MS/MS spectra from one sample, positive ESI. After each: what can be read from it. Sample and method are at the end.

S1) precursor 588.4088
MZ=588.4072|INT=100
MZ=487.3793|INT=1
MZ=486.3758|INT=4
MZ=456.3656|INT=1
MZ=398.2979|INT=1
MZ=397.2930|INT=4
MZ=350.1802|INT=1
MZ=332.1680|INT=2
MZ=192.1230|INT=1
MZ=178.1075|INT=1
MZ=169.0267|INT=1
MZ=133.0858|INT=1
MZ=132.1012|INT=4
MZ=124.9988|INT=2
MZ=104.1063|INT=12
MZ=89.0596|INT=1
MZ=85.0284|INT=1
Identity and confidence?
Fragments with one fitting formula: 132.1012 C6H14NO2+, 104.1063 C5H14NO+, 89.0596 C4H9O2+. Commonly read as 104.1063 (choline), though other structures fit. tR 9.5 min.

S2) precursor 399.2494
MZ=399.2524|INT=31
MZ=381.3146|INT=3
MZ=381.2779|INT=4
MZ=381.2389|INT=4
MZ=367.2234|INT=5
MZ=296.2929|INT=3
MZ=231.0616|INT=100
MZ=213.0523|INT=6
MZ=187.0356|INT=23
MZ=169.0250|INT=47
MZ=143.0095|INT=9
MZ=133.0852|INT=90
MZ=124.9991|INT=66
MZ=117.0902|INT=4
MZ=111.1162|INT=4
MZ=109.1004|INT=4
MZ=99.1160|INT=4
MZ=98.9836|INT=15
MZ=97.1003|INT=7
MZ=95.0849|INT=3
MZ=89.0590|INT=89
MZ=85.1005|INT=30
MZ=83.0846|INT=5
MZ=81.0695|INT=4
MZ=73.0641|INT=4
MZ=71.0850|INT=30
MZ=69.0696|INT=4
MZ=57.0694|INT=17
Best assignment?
[M+H]+ of C18H39O7P; a weak lead is 2-[2-(2-dodecoxyethoxy)ethoxy]ethyl dihydrogen phosphate, CCCCCCCCCCCCOCCOCCOCCOP(=O)(O)O or something close to it. Likely class: Organic phosphoric acids and derivatives. tR 9.5 min.
Assigned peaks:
  399.2524 precursor
  231.0616 C6H16O7P+
  187.0356 C4H12O6P+
  169.0250 C4H10O5P+
  143.0095 C2H8O5P+
  133.0852 C6H13O3+
  124.9991 C2H6O4P+
  111.1162 C8H15+
  99.1160 C7H15+
  98.9836 H4O4P+
  97.1003 C7H13+
  89.0590 C4H9O2+
  85.1005 C6H13+
  83.0846 C6H11+
  73.0641 C4H9O+
  71.0850 C5H11+
  57.0694 C4H9+
Candidates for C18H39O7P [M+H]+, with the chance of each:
  2-[2-(2-dodecoxyethoxy)ethoxy]ethyl dihydrogen phosphate, CCCCCCCCCCCCOCCOCCOCCOP(=O)(O)O, p=39%
  not listed, p=61%

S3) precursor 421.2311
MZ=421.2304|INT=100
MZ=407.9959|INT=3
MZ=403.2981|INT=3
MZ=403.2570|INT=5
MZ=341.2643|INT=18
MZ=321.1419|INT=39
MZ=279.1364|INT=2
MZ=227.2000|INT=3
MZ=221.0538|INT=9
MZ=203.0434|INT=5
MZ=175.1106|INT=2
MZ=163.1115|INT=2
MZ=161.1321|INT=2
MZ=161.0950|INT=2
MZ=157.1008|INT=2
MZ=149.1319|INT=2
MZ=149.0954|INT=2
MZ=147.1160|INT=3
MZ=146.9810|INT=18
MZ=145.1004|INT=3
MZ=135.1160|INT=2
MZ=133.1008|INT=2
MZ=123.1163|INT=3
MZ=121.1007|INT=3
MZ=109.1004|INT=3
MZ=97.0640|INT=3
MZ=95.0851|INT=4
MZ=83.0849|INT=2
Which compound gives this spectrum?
Likely Tri(butoxyethyl)phosphate, CCCCOCCOP(=O)(OCCOCCCC)OCCOCCCC or a close isomer (C18H39O7P, [M+Na]+). tR 9.6 min.
Assigned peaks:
  421.2304 precursor
  341.2643 C18H38NaO4+
  321.1419 C12H27NaO6P+
  227.2000 C14H27O2+
  221.0538 C6H15NaO5P+
  203.0434 C6H13NaO4P+
  175.1106 C12H15O+
  163.1115 C11H15O+
  161.1321 C12H17+
  161.0950 C11H13O+
  157.1008 C12H13+
  149.1319 C11H17+
  149.0954 C10H13O+
  147.1160 C11H15+
  146.9810 C2H5NaO4P+
  145.1004 C11H13+
  135.1160 C10H15+
  133.1008 C10H13+
  123.1163 C9H15+
  121.1007 C9H13+
  109.1004 C8H13+
  97.0640 C6H9O+
  95.0851 C7H11+
  83.0849 C6H11+
Candidates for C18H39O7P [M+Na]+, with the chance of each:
  Tri(butoxyethyl)phosphate, CCCCOCCOP(=O)(OCCOCCCC)OCCOCCCC, p=32%
  tris(6-hydroxyhexyl) phosphate, O=P(OCCCCCCO)(OCCCCCCO)OCCCCCCO, p=14%
  tris[2-(2-methylpropoxy)ethyl] phosphate, CC(C)COCCOP(=O)(OCCOCC(C)C)OCCOCC(C)C, p=5%
  not listed, p=49%

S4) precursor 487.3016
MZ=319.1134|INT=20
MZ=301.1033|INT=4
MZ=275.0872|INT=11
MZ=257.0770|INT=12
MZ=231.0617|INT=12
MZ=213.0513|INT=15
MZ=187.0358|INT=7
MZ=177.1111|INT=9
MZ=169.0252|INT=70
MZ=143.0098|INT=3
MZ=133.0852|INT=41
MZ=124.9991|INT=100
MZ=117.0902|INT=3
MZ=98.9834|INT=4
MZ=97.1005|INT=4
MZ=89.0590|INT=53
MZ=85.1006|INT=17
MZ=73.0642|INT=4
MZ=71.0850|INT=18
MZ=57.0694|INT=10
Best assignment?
[M+H]+ of C22H47O9P; a weak lead is CCCCCCCCCCCCOCCOCCOCCOCCOCCOP(=O)(O)O or something close to it. tR 9.7 min.
Assigned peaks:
  319.1134 C10H24O9P+
  301.1033 C10H22O8P+
  275.0872 C8H20O8P+
  257.0770 C8H18O7P+
  231.0617 C6H16O7P+
  213.0513 C6H14O6P+
  187.0358 C4H12O6P+
  177.1111 C8H17O4+
  169.0252 C4H10O5P+
  133.0852 C6H13O3+
  124.9991 C2H6O4P+
  98.9834 H4O4P+
  97.1005 C7H13+
  89.0590 C4H9O2+
  85.1006 C6H13+
  71.0850 C5H11+
  57.0694 C4H9+
Candidates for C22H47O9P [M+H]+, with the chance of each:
  CCCCCCCCCCCCOCCOCCOCCOCCOCCOP(=O)(O)O, p=66%
  not listed, p=34%

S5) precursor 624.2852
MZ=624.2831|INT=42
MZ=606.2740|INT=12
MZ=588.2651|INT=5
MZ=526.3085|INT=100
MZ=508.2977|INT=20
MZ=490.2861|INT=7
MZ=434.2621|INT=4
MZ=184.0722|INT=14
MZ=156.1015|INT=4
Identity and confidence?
Precursor loses H2O to 606.2740, H3PO4 to 526.3085. tR 9.3 min.

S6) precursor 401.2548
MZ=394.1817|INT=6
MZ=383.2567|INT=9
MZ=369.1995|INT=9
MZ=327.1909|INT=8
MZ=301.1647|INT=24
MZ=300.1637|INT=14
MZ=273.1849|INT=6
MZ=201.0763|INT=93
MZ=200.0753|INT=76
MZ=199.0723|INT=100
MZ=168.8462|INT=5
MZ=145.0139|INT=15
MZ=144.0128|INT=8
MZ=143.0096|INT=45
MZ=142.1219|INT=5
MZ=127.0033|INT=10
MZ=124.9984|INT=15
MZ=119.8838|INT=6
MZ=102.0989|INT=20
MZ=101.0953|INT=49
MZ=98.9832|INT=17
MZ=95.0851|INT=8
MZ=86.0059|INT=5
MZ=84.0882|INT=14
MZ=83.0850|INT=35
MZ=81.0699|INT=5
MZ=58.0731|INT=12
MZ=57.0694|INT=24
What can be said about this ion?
Fragments with one fitting formula: 142.1219 C8H16NO+, 101.0953 C6H13O+, 95.0851 C7H11+, 83.0850 C6H11+, 57.0694 C4H9+. tR 9.6 min.

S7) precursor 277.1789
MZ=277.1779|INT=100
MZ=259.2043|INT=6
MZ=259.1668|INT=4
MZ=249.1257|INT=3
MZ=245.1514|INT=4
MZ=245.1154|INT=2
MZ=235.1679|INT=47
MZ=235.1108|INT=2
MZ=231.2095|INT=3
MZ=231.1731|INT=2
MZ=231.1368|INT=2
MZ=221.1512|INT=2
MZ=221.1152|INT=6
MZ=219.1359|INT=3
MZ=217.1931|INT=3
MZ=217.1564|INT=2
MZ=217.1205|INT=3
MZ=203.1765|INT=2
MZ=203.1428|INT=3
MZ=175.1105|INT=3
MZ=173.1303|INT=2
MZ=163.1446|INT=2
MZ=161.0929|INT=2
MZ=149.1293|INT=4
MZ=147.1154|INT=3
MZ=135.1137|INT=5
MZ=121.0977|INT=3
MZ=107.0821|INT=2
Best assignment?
C17H25O3+; most likely C17H24O3 as [M+H]+. No structure assigned. tR 9.5 min.
Assigned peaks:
  277.1779 precursor
  259.1668 C17H23O2+
  245.1514 C16H21O2+
  235.1679 C15H23O2+
  231.1731 C16H23O+
  231.1368 C15H19O2+
  221.1512 C14H21O2+
  221.1152 C13H17O3+
  219.1359 C14H19O2+
  217.1564 C15H21O+
  217.1205 C14H17O2+
  175.1105 C12H15O+
  147.1154 C11H15+
Candidates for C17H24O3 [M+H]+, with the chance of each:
  C=C(C)C1CCC2(C)CC(=O)C(OC(C)=O)C(C)=C2C1, p=20%
  CC(=O)OC12CCC(C)C3(CC(=O)C(C)=C3C1)C2(C)C, p=6%
  not listed, p=74%

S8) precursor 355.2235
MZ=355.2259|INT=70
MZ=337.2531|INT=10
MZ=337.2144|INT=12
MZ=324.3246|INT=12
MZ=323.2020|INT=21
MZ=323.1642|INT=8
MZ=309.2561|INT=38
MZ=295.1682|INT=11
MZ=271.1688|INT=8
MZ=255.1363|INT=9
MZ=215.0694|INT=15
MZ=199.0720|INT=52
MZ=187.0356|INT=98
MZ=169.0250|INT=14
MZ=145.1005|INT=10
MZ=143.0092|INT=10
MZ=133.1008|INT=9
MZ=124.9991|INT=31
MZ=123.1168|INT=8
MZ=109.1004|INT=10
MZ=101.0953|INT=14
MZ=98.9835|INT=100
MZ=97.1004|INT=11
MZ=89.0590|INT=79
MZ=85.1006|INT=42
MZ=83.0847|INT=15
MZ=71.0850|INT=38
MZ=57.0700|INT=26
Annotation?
Formula candidates: C16H36O6P+, score 0.56; C21H32NaO3+, score 0.29. If right, neutral C16H35O6P, [M+H]+. If C16H36O6P+: assigned ions: 199.0720 C6H16O5P+, 187.0356 C4H12O6P+, 169.0250 C4H10O5P+, 145.1005 C11H13+, 143.0092 C2H8O5P+, 133.1008 C10H13+, 124.9991 C2H6O4P+, 123.1168 C9H15+, 109.1004 C8H13+, 101.0953 C6H13O+, 98.9835 H4O4P+, 97.1004 C7H13+, 89.0590 C4H9O2+, 85.1006 C6H13+, 83.0847 C6H11+, 71.0850 C5H11+, 57.0700 C4H9+. tR 9.5 min.

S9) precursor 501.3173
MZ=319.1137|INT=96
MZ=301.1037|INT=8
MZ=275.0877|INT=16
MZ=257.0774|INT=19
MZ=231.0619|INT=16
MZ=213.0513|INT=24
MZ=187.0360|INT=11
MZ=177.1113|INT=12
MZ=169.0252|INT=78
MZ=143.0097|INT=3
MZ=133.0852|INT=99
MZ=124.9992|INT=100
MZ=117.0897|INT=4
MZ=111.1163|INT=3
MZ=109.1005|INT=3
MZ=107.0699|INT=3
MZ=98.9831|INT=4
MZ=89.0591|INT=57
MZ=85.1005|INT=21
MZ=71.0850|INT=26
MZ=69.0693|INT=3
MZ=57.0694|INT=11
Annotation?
[M+H]+ of C23H49O9P; a weak lead is CCCCCCCCCCCCCOCCOCCOCCOCCOCCOP(=O)(O)O or something close to it. Likely class: Organic phosphoric acids and derivatives. tR 9.7 min.
Assigned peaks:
  319.1137 C10H24O9P+
  301.1037 C10H22O8P+
  275.0877 C8H20O8P+
  257.0774 C8H18O7P+
  231.0619 C6H16O7P+
  213.0513 C6H14O6P+
  187.0360 C4H12O6P+
  177.1113 C8H17O4+
  169.0252 C4H10O5P+
  133.0852 C6H13O3+
  124.9992 C2H6O4P+
  117.0897 C6H13O2+
  98.9831 H4O4P+
  89.0591 C4H9O2+
  85.1005 C6H13+
  71.0850 C5H11+
  57.0694 C4H9+
Candidates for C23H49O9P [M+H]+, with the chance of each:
  CCCCCCCCCCCCCOCCOCCOCCOCCOCCOP(=O)(O)O, p=21%
  not listed, p=79%

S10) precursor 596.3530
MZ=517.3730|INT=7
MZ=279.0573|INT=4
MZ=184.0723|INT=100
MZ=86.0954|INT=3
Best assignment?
Best ion formula, uncertain: C28H55NO10P+. Likely class: Glycerophospholipids. tR 9.4 min.
Assigned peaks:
  184.0723 C5H15NO4P+

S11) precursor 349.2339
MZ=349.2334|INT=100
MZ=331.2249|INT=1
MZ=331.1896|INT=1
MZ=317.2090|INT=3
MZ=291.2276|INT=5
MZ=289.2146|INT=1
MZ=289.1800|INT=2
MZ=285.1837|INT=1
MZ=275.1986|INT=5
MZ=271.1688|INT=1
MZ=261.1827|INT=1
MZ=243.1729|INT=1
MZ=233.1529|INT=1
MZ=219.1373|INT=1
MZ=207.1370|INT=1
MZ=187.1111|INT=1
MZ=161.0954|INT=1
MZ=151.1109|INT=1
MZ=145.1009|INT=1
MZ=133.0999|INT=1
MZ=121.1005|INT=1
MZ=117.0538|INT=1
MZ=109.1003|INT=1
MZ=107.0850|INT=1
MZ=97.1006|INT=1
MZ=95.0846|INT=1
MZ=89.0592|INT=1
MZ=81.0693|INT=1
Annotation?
Best ion formula, uncertain: C19H34NaO4+. Another ion of the same compound would help confirm this. tR 9.5 min.
Assigned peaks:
  349.2334 precursor
  291.2276 C17H32NaO2+
  289.2146 C19H29O2+
  275.1986 C18H27O2+
  261.1827 C17H25O2+
  243.1729 C17H23O+
  207.1370 C13H19O2+
  187.1111 C13H15O+
  161.0954 C11H13O+
  151.1109 C10H15O+
  145.1009 C11H13+
  133.0999 C10H13+
  121.1005 C9H13+
  117.0538 C5H9O3+
  109.1003 C8H13+
  107.0850 C8H11+
  97.1006 C7H13+
  95.0846 C7H11+
  81.0693 C6H9+

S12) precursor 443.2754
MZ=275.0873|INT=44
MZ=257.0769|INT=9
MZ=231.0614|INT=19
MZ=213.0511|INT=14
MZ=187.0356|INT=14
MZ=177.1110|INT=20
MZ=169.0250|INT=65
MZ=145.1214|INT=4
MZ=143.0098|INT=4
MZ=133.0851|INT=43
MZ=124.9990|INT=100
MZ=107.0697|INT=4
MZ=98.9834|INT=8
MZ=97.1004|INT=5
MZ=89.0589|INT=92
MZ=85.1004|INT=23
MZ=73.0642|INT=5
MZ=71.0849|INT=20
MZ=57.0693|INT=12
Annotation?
[M+H]+ of C20H43O8P; a weak lead is CCCCCCCCCCCCOCCOCCOCCOCCOP(=O)(O)O or something close to it. Likely class: Organic phosphoric acids and derivatives. tR 9.6 min.
Assigned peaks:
  275.0873 C8H20O8P+
  257.0769 C8H18O7P+
  231.0614 C6H16O7P+
  213.0511 C6H14O6P+
  187.0356 C4H12O6P+
  177.1110 C8H17O4+
  169.0250 C4H10O5P+
  145.1214 C8H17O2+
  143.0098 C2H8O5P+
  133.0851 C6H13O3+
  124.9990 C2H6O4P+
  107.0697 C4H11O3+
  98.9834 H4O4P+
  97.1004 C7H13+
  89.0589 C4H9O2+
  85.1004 C6H13+
  73.0642 C4H9O+
  71.0849 C5H11+
  57.0693 C4H9+
Candidates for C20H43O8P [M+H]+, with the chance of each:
  CCCCCCCCCCCCOCCOCCOCCOCCOP(=O)(O)O, p=65%
  not listed, p=35%

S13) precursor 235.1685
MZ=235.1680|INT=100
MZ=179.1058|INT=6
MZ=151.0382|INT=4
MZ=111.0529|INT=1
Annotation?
C15H23O2+; most likely C15H22O2 as [M+H]+. No structure assigned. tR 9.6 min.
Assigned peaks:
  235.1680 precursor
  179.1058 C11H15O2+

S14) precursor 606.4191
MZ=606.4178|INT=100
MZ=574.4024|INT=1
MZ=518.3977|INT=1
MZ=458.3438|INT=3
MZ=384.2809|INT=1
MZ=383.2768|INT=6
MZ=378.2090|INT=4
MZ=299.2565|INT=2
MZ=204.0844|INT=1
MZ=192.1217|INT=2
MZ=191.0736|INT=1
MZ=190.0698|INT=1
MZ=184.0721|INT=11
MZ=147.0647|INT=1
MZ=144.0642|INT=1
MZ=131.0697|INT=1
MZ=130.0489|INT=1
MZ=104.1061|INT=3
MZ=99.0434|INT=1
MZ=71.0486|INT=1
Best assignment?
Fragments with one fitting formula: 147.0647 C6H11O4+, 144.0642 C6H10NO3+, 131.0697 C6H11O3+, 130.0489 C5H8NO3+, 104.1061 C5H14NO+, 99.0434 C5H7O2+, 71.0486 C4H7O+. Commonly read as 104.1061 (choline), though other structures fit. tR 9.4 min.

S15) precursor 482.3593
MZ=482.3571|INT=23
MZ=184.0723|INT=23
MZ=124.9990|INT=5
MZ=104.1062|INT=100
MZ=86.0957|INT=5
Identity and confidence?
Probably LPC O-16:0, C24H52NO6P, as [M+H]+. tR 9.5 min.
Assigned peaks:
  482.3571 precursor
  184.0723 C5H15NO4P+
  124.9990 C2H6O4P+
  104.1062 C5H14NO+
  86.0957 C5H12N+

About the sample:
Source given for the study: environmental samples
MS platform: LTQ Orbitrap Elite
Material: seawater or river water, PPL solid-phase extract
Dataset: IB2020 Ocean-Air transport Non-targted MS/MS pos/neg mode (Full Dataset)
